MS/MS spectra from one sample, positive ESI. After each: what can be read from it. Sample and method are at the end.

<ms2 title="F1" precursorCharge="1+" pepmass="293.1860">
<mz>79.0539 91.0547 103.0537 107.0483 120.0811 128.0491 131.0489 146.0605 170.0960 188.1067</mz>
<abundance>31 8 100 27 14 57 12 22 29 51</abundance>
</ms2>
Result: Assigned ions: 188.1067 C12H14NO+, 128.0491 C9H6N+, 103.0537 C8H7+. Likely formula C16H24N2O3 ([M+H]+, ion C16H25N2O3+). tR 204 s.
Candidates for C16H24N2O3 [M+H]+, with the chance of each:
0.49 CC(C)NCCCC(=O)NC(Cc1ccccc1)C(=O)O
0.13 CC(C)NCCCC(=O)NCC(C(=O)O)c1ccccc1
0.38 something else

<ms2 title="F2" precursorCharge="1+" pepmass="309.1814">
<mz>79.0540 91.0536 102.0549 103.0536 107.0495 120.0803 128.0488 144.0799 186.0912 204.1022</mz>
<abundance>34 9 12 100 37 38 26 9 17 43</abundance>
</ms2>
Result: Fragment formulas: 204.1022 C12H14NO2+, 120.0803 C8H10N+, 107.0495 C7H7O+, 103.0536 C8H7+. Tentative composition C16H25N2O4+. tR 203 s.
Candidates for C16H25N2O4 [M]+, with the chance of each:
0.22 C[N+](C)(C)CC(O)CC(=O)NC(Cc1ccccc1)C(=O)O (in silico)
0.78 something else

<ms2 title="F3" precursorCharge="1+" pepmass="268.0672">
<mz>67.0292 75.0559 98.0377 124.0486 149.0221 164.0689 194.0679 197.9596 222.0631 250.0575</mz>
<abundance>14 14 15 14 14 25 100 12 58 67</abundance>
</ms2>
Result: Tentative composition C9H10N5O5+. tR 204 s.

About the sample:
Organism or sample type: Aspergillus section Flavi
Mass spectrometer: Agilent Quadrupole Time-of-Flight LC/MS
Time: 7 days
Material: agar culture plugs
Medium: Czapek yeast agar (CYA)
Extract: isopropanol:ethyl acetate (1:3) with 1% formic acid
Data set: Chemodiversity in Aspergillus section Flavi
